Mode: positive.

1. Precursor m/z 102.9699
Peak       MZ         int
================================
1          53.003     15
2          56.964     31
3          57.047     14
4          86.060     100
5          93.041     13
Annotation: Neutral losses: CH2O2 to 56.964. No confident formula. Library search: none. Elutes at 13.9 min. Collision energy 35.

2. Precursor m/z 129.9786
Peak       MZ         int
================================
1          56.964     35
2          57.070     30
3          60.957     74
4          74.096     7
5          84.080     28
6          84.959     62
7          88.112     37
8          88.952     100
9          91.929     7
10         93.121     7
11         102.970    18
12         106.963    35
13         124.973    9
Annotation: Reads as inorganic or metal-containing ion. The spectrum may be mixed. Elutes at 13.9 min. Collision energy 35.

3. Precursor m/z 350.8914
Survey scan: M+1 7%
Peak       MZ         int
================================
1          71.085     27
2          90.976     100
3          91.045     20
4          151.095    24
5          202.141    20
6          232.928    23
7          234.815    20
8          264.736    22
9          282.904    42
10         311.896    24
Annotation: Reads as inorganic or metal-containing ion. Elutes at 13.9 min. Collision energy 35.

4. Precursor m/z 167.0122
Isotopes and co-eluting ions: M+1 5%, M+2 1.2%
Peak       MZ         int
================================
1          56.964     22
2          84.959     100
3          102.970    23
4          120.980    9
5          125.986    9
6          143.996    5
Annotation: Reads as inorganic or metal-containing ion. Elutes at 13.9 min. Collision energy 35.

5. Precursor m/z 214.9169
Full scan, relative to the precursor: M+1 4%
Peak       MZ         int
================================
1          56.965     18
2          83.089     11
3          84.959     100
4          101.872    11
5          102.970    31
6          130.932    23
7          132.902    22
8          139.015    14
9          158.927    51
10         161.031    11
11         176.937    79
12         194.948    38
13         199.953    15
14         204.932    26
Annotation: Reads as inorganic or metal-containing ion. Elutes at 13.9 min. Collision energy 35.

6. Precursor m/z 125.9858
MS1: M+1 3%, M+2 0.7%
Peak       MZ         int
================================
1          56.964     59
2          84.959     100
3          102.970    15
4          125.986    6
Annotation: Reads as calcium adduct ion (CaC3H4NO2+). Elutes at 14.0 min. Collision energy 35.

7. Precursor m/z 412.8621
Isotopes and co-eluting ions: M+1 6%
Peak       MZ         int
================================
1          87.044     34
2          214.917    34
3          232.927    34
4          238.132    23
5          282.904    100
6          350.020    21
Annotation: Reads as inorganic or metal-containing ion. Elutes at 13.9 min. Collision energy 35.

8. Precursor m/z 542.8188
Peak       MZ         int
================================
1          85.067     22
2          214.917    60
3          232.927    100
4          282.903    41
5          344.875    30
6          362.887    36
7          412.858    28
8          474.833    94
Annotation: Reads as inorganic or metal-containing ion. Elutes at 13.9 min. Collision energy 35.

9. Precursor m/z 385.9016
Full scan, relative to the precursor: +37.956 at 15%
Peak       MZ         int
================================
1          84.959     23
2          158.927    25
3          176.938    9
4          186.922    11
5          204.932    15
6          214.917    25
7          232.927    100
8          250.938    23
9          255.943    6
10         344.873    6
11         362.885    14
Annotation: Reads as inorganic or metal-containing ion. Elutes at 14.0 min. Collision energy 35.

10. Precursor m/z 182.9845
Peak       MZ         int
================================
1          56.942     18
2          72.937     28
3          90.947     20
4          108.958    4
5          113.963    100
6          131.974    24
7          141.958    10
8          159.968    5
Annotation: Reads as inorganic or metal-containing ion. Elutes at 13.9 min. Collision energy 35.

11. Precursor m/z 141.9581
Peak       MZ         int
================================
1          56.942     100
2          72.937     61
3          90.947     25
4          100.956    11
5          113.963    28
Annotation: Reads as inorganic or metal-containing ion. Elutes at 13.9 min. Collision energy 35.

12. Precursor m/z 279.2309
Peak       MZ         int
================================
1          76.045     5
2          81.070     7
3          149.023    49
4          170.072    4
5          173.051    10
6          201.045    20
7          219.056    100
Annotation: Best ion formula, uncertain: C18H31O2+. This spectrum alone may not be enough to confirm it. Much of the strong signal is not assigned to this ion. The spectrum may be mixed. Elutes at 13.9 min. Collision energy 35.

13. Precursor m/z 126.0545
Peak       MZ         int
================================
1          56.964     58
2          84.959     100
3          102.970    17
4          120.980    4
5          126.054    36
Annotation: The ion is C6H8NO2+. This scan alone may not settle the call. Much of the strong signal is not assigned to this ion. The spectrum may be mixed. Elutes at 13.9 min. Collision energy 35.

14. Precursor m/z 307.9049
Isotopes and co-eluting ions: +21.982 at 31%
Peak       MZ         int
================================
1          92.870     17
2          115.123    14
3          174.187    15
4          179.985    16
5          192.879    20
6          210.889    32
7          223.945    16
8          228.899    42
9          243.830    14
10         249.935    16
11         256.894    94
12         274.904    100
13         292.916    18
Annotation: Reads as inorganic or metal-containing ion. Elutes at 13.9 min. Collision energy 35.

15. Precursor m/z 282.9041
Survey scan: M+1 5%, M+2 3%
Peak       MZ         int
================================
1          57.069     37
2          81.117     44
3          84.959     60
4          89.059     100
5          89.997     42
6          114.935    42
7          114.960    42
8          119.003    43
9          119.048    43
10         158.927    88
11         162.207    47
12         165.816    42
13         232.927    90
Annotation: Reads as inorganic or metal-containing ion. This scan alone may not settle the call. Elutes at 14.0 min. Collision energy 35.

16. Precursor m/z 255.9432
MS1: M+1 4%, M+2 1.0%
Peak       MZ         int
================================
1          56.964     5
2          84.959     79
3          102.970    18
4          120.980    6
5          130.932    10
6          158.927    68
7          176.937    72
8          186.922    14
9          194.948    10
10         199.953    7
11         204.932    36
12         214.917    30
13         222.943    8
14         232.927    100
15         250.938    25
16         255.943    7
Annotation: Reads as inorganic or metal-containing ion. Elutes at 13.9 min. Collision energy 35.

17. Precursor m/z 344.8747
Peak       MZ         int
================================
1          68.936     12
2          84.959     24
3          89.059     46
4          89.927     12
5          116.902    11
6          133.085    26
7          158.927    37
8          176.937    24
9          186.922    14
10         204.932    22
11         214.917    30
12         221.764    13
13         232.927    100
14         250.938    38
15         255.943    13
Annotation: Reads as inorganic or metal-containing ion. Elutes at 14.0 min. Collision energy 35.

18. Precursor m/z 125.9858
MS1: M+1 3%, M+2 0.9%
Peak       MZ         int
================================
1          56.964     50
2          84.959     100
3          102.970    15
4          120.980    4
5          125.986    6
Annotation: Reads as calcium adduct ion (CaC3H4NO2+). Elutes at 13.9 min. Collision energy 35.

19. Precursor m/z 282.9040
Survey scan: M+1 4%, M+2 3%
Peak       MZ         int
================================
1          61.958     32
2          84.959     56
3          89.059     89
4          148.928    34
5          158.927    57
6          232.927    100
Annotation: Reads as inorganic or metal-containing ion. Elutes at 13.9 min. Collision energy 35.

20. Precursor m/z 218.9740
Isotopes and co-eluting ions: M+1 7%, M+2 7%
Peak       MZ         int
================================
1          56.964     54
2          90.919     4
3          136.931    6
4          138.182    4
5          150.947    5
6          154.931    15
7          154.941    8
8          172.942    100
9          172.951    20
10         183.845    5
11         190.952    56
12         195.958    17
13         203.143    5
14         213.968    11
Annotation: Reads as inorganic or metal-containing ion. Elutes at 13.9 min. Collision energy 35.

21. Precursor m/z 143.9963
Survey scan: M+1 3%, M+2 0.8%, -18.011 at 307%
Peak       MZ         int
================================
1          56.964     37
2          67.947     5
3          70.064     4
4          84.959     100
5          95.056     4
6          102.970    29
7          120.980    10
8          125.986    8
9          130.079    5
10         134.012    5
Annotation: Reads as inorganic or metal-containing ion. Elutes at 13.9 min. Collision energy 35.

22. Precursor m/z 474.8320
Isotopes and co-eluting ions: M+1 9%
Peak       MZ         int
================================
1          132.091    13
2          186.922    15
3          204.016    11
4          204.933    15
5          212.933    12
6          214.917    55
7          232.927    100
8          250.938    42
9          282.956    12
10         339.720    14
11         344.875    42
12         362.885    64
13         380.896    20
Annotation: Reads as inorganic or metal-containing ion. Elutes at 13.9 min. Collision energy 35.

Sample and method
Species: Homo sapiens
Instrument: Obitrap ID-X Tribrid
Decomposition stage: Skeletonised
Material: tibial bone
Time: 219 days post-mortem
Clinical group: deceased body donor
Method: HILIC, positive ESI, metabolomics
Dataset: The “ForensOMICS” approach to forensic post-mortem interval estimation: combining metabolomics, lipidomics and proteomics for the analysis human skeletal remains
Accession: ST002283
